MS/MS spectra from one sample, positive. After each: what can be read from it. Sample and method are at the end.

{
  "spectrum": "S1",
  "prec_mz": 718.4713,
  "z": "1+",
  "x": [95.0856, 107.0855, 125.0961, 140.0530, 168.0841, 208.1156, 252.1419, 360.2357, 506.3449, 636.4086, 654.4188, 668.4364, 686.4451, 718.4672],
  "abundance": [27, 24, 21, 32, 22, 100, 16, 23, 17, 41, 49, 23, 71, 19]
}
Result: Neutral losses: CH4O to 686.4451. Fragments with one fitting formula: 125.0961 C8H13O+, 107.0855 C8H11+, 95.0856 C7H11+. No formula scored well. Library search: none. Elutes at 10.7 min.

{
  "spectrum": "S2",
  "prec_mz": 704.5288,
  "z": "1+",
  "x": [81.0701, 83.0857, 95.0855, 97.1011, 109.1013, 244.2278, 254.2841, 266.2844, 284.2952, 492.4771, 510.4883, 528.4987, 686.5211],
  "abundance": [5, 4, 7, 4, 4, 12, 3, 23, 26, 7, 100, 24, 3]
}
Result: [M+H]+ of C38H73NO10; a weak lead is Alpha-Galactouronosylceramide II, CCCCCCCCCCCCCCCC(O)C(COC1OC(C(=O)O)C(O)C(O)C1O)NC(=O)C(O)CCCCCCCCCCCC or something close to it. Likely class: Sphingolipids. Elutes at 10.8 min.
Ranked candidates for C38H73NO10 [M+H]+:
  Alpha-Galactouronosylceramide II, CCCCCCCCCCCCCCCC(O)C(COC1OC(C(=O)O)C(O)C(O)C1O)NC(=O)C(O)CCCCCCCCCCCC 0.40
  not listed 0.60
Peak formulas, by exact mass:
  81.0701 C6H9+
  83.0857 C6H11+
  95.0855 C7H11+
  244.2278 C14H30NO2+
  266.2844 C18H36N+
  284.2952 C18H38NO+
  492.4771 C32H62NO2+
  510.4883 C32H64NO3+ (C6H10O7 lost)
  528.4987 C32H66NO4+ (C6H8O6 lost)

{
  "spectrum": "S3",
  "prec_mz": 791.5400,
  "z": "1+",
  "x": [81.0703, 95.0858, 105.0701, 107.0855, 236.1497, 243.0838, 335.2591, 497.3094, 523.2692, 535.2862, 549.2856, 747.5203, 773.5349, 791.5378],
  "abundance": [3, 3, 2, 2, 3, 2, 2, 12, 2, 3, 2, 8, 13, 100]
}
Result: Fragments with one fitting formula: 107.0855 C8H11+, 105.0701 C8H9+, 95.0858 C7H11+, 81.0703 C6H9+. No formula scored well. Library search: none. Elutes at 10.8 min.

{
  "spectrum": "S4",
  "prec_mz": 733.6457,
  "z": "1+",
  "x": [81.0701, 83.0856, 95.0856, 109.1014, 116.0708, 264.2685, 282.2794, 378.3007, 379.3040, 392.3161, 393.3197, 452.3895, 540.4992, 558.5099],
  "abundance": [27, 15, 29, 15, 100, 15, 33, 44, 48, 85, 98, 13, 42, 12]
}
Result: Ion formula probably C45H85N2O5+. Elutes at 10.8 min.
Peak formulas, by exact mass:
  81.0701 C6H9+
  83.0856 C6H11+
  95.0856 C7H11+
  109.1014 C8H13+
  116.0708 C5H10NO2+
  264.2685 C18H34N+
  282.2794 C18H36NO+
  378.3007 C23H40NO3+
  392.3161 C24H42NO3+
  540.4992 C33H66NO4+ (C12H19NO lost)
  558.5099 C33H68NO5+ (C12H17N lost)

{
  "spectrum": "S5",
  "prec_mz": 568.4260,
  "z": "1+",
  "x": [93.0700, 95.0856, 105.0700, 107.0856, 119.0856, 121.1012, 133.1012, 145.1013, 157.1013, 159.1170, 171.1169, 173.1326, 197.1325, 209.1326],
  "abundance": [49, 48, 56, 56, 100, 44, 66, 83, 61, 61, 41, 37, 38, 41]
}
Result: Ion formula probably C40H55O2+. The selected precursor is its M+1 isotope peak. Elutes at 10.9 min.

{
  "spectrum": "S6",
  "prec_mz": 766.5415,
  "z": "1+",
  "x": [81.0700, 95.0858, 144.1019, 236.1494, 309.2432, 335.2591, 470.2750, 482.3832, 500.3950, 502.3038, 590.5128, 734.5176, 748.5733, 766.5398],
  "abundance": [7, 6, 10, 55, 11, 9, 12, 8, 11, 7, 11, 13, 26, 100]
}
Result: Neutral losses: CH4O to 734.5176. Fragments with one fitting formula: 144.1019 C7H14NO2+, 95.0858 C7H11+, 81.0700 C6H9+. No formula scored well. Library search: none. Elutes at 10.9 min.

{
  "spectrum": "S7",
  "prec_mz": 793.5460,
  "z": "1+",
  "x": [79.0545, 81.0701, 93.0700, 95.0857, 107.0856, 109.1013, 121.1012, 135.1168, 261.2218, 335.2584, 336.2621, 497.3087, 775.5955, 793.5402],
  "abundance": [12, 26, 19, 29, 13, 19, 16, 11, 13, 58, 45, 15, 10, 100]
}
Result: Fragments with one fitting formula: 135.1168 C10H15+, 121.1012 C9H13+, 109.1013 C8H13+, 107.0856 C8H11+, 95.0857 C7H11+, 93.0700 C7H9+, 81.0701 C6H9+, 79.0545 C6H7+. No formula scored well. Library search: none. Elutes at 10.9 min.

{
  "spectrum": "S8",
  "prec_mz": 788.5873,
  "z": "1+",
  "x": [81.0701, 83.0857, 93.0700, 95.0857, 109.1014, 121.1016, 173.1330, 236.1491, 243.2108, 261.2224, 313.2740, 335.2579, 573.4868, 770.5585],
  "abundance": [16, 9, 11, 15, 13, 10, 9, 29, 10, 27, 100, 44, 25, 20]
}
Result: Fragments with one fitting formula: 173.1330 C13H17+, 121.1016 C9H13+, 109.1014 C8H13+, 95.0857 C7H11+, 93.0700 C7H9+, 83.0857 C6H11+, 81.0701 C6H9+. No formula scored well. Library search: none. Elutes at 10.9 min.

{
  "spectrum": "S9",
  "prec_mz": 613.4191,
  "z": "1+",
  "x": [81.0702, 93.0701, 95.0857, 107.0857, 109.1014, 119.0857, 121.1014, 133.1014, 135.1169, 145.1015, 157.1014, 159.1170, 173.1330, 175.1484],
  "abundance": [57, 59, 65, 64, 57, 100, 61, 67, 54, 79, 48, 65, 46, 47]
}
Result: Fragments with one fitting formula: 173.1330 C13H17+, 159.1170 C12H15+, 157.1014 C12H13+, 145.1015 C11H13+, 135.1169 C10H15+, 133.1014 C10H13+, 121.1014 C9H13+, 119.0857 C9H11+, 109.1014 C8H13+, 107.0857 C8H11+, 95.0857 C7H11+, 93.0701 C7H9+, 81.0702 C6H9+. No formula scored well. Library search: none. Elutes at 10.9 min.

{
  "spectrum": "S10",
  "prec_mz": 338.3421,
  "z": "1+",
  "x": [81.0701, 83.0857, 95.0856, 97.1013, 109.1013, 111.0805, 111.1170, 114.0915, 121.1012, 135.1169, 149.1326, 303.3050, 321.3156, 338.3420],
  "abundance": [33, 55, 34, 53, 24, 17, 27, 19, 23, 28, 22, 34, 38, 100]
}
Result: Ion C22H44NO+, likely [M+H]+ of C22H43NO; structure open. Likely class: Fatty Acyls. Elutes at 10.9 min.
Peak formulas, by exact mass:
  81.0701 C6H9+
  83.0857 C6H11+
  95.0856 C7H11+
  97.1013 C7H13+
  109.1013 C8H13+
  111.0805 C7H11O+
  111.1170 C8H15+
  114.0915 C6H12NO+
  121.1012 C9H13+
  135.1169 C10H15+
  149.1326 C11H17+ (C11H27NO lost)
  303.3050 C22H39+ (H2O + NH3 lost)
  321.3156 C22H41O+ (NH3 lost)
  338.3420 C22H44NO+ precursor

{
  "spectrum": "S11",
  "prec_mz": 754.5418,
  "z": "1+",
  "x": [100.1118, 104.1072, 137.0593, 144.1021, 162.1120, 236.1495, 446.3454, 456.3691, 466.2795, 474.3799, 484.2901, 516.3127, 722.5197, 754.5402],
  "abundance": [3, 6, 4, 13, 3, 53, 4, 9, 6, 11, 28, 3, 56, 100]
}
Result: Fragments with one fitting formula: 144.1021 C7H14NO2+, 104.1072 C5H14NO+. No formula scored well. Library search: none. Elutes at 11.0 min.

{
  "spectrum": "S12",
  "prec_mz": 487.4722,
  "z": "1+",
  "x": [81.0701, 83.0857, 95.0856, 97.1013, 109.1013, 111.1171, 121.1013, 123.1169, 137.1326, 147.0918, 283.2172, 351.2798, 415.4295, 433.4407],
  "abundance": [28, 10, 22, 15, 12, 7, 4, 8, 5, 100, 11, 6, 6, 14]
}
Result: Ion C30H63O4+, likely [M+H]+ of C30H62O4; structure open. Elutes at 11.0 min.

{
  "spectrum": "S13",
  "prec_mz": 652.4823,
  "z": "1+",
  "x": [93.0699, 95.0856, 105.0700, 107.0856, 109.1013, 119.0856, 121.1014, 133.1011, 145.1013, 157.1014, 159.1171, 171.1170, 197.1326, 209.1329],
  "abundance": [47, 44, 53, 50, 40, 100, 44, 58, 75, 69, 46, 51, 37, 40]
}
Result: Fragments with one fitting formula: 171.1170 C13H15+, 159.1171 C12H15+, 157.1014 C12H13+, 145.1013 C11H13+, 133.1011 C10H13+, 121.1014 C9H13+, 119.0856 C9H11+, 109.1013 C8H13+, 107.0856 C8H11+, 105.0700 C8H9+, 95.0856 C7H11+, 93.0699 C7H9+. No formula scored well. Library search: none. Elutes at 11.0 min.

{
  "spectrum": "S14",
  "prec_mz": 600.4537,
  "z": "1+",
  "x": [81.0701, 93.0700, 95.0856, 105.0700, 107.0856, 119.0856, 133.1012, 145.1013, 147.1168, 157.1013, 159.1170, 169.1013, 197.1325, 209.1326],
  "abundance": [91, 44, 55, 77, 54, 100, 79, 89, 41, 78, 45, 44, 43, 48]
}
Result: Fragments with one fitting formula: 169.1013 C13H13+, 159.1170 C12H15+, 157.1013 C12H13+, 147.1168 C11H15+, 145.1013 C11H13+, 133.1012 C10H13+, 119.0856 C9H11+, 107.0856 C8H11+, 105.0700 C8H9+, 95.0856 C7H11+, 93.0700 C7H9+, 81.0701 C6H9+. Candidate ion formulas, none certain: C37H63NO3P+ 0.12. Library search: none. Elutes at 11.0 min.

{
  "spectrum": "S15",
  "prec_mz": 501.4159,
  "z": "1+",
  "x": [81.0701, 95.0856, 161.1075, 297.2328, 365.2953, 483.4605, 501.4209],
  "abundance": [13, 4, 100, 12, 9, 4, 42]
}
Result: Fragments with one fitting formula: 161.1075 C10H13N2+, 81.0701 C6H9+. Candidate ion formulas, none certain: C30H53N4O2+ 0.10. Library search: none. Elutes at 11.0 min.

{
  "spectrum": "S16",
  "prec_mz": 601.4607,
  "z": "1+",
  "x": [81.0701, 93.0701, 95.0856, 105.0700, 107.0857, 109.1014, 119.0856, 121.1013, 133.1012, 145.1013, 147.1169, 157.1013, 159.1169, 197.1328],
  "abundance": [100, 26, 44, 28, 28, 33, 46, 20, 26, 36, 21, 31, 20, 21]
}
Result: Fragments with one fitting formula: 159.1169 C12H15+, 157.1013 C12H13+, 147.1169 C11H15+, 145.1013 C11H13+, 133.1012 C10H13+, 121.1013 C9H13+, 119.0856 C9H11+, 109.1014 C8H13+, 107.0857 C8H11+, 105.0700 C8H9+, 95.0856 C7H11+, 93.0701 C7H9+, 81.0701 C6H9+. Candidate ion formulas, none certain: C41H61O3+ 0.40; C34H66O6P+ 0.24. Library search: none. Elutes at 11.0 min.

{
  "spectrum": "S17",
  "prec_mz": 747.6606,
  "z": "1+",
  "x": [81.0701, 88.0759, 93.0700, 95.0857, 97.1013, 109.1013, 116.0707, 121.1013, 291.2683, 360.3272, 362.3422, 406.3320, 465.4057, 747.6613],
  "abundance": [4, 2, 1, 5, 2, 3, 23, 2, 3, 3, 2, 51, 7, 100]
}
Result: Fragments with one fitting formula: 116.0707 C5H10NO2+, 109.1013 C8H13+, 95.0857 C7H11+, 81.0701 C6H9+. Candidate ion formulas, none certain: C46H87N2O5+ 0.40. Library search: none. Elutes at 11.1 min.

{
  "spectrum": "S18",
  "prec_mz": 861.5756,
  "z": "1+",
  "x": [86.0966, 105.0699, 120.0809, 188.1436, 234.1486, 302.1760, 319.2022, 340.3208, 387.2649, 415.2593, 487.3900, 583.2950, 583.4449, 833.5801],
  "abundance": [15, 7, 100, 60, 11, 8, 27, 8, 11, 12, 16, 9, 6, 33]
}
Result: Ion C50H77N4O8+, likely [M+H]+ of C50H76N4O8; structure open. Likely class: Peptidomimetics. Elutes at 11.1 min.
Peak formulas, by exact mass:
  86.0966 C5H12N+
  105.0699 C8H9+
  120.0809 C8H10N+
  188.1436 C13H18N+
  234.1486 C14H20NO2+
  302.1760 C18H24NO3+
  319.2022 C18H27N2O3+
  340.3208 C21H42NO2+
  387.2649 C23H35N2O3+
  415.2593 C24H35N2O4+
  487.3900 C30H51N2O3+
  833.5801 C49H77N4O7+ (CO lost)

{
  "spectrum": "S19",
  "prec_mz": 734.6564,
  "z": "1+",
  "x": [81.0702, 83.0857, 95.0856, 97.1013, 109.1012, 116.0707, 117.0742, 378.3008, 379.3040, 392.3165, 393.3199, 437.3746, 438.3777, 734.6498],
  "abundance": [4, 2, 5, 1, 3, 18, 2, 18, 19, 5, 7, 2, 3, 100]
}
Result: Fragments with one fitting formula: 116.0707 C5H10NO2+, 109.1012 C8H13+, 97.1013 C7H13+, 95.0856 C7H11+, 83.0857 C6H11+, 81.0702 C6H9+. No formula scored well. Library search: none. Elutes at 11.2 min.

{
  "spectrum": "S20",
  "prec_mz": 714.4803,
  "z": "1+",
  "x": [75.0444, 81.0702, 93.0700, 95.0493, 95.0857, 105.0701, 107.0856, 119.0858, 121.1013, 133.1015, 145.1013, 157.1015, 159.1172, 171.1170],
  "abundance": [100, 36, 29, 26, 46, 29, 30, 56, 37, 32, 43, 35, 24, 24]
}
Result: Candidate ion formulas, none certain: C38H68NO11+ 0.58. Under C38H68NO11+: fragment formulas: 171.1170 C13H15+, 159.1172 C12H15+, 157.1015 C12H13+, 145.1013 C11H13+, 133.1015 C10H13+, 121.1013 C9H13+, 119.0858 C9H11+, 107.0856 C8H11+, 105.0701 C8H9+, 95.0857 C7H11+, 95.0493 C6H7O+, 93.0700 C7H9+, 81.0702 C6H9+, 75.0444 C3H7O2+. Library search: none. Elutes at 11.2 min.

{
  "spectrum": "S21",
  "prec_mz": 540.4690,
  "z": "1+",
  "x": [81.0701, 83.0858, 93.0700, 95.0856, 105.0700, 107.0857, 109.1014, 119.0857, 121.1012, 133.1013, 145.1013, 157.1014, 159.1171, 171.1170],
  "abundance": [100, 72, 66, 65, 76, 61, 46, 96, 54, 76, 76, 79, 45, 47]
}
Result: Fragments with one fitting formula: 171.1170 C13H15+, 159.1171 C12H15+, 157.1014 C12H13+, 145.1013 C11H13+, 133.1013 C10H13+, 121.1012 C9H13+, 119.0857 C9H11+, 109.1014 C8H13+, 107.0857 C8H11+, 105.0700 C8H9+, 95.0856 C7H11+, 93.0700 C7H9+, 83.0858 C6H11+, 81.0701 C6H9+. No formula scored well. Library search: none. Elutes at 11.2 min.

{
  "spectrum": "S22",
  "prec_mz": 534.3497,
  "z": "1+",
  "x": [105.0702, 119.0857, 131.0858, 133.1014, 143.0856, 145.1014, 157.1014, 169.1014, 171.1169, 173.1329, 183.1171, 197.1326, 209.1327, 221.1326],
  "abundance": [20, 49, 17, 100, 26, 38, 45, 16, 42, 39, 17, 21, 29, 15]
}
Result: Fragments with one fitting formula: 173.1329 C13H17+, 171.1169 C13H15+, 169.1014 C13H13+, 157.1014 C12H13+, 145.1014 C11H13+, 143.0856 C11H11+, 133.1014 C10H13+, 131.0858 C10H11+, 119.0857 C9H11+, 105.0702 C8H9+. Candidate ion formulas, none certain: C35H49ClNO+ 0.11. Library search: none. Elutes at 11.2 min.

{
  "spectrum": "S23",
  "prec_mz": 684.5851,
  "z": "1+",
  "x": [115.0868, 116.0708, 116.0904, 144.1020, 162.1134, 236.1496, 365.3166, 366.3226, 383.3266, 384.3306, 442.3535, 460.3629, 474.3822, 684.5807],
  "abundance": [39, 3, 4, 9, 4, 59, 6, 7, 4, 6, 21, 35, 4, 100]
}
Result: Fragments with one fitting formula: 144.1020 C7H14NO2+, 116.0708 C5H10NO2+, 115.0868 C5H11N2O+. No formula scored well. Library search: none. Elutes at 11.2 min.

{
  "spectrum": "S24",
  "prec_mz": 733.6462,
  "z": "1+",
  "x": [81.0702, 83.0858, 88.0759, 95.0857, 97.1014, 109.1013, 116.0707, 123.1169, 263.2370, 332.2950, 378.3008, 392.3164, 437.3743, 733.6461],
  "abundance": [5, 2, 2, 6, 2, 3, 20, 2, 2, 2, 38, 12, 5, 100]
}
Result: Fragments with one fitting formula: 116.0707 C5H10NO2+, 109.1013 C8H13+, 95.0857 C7H11+, 83.0858 C6H11+, 81.0702 C6H9+. Candidate ion formulas, none certain: C45H85N2O5+ 0.44. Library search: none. Elutes at 11.3 min.

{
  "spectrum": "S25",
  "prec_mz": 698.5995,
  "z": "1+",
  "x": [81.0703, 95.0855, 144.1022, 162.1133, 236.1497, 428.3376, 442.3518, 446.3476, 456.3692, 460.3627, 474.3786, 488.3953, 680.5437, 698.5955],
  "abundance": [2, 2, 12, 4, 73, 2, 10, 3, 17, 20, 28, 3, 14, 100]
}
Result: Fragments with one fitting formula: 162.1133 C7H16NO3+, 144.1022 C7H14NO2+. No formula scored well. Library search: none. Elutes at 11.3 min.

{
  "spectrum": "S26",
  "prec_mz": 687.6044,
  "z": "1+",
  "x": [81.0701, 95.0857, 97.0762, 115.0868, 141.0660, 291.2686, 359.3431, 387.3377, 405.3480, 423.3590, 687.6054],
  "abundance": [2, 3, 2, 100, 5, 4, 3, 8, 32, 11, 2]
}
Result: Ion formula probably C43H79N2O4+. Elutes at 11.3 min.
Peak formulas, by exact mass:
  115.0868 C5H11N2O+
  141.0660 C6H9N2O2+
  291.2686 C20H35O+
  387.3377 C25H43N2O+
  405.3480 C25H45N2O2+
  423.3590 C25H47N2O3+
  687.6054 C43H79N2O4+ precursor

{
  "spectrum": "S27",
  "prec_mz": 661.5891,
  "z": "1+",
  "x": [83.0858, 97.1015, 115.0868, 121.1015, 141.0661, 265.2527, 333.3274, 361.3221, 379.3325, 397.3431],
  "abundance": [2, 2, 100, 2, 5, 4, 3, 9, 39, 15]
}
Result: Ion C41H77N2O4+, likely [M+H]+ of C41H76N2O4; structure open. Elutes at 11.3 min.
Ranked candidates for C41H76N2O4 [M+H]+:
  CCCCCCCCC=CCCCCCCCC(=O)OC(CCCCCCCCCCCCCCC)CC(=O)NC1CCCNC1=O (in silico) 0.12
  not listed 0.88
Peak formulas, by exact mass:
  115.0868 C5H11N2O+
  141.0661 C6H9N2O2+
  361.3221 C23H41N2O+
  379.3325 C23H43N2O2+
  397.3431 C23H45N2O3+

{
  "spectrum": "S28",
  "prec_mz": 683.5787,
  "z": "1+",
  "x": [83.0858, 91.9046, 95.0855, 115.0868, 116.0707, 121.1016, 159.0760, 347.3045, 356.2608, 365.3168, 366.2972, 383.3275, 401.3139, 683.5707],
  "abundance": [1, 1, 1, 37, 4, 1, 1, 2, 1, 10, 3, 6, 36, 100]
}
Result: Fragments with one fitting formula: 116.0707 C5H10NO2+, 115.0868 C5H11N2O+. No formula scored well. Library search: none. Elutes at 11.3 min.

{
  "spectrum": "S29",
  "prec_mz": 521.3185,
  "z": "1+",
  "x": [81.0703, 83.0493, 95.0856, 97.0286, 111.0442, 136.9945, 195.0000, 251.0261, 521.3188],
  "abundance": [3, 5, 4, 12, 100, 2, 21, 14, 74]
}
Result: Fragments with one fitting formula: 111.0442 C6H7O2+, 97.0286 C5H5O2+. No formula scored well. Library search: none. Elutes at 11.4 min.

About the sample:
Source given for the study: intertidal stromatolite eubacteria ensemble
Mass spectrometer: Q Exactive
Study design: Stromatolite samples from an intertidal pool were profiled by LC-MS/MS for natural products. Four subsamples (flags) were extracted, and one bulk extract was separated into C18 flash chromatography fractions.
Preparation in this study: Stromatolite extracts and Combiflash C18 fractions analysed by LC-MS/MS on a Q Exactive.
Setting: intertidal pool
Material: stromatolite
Flag: 7
Data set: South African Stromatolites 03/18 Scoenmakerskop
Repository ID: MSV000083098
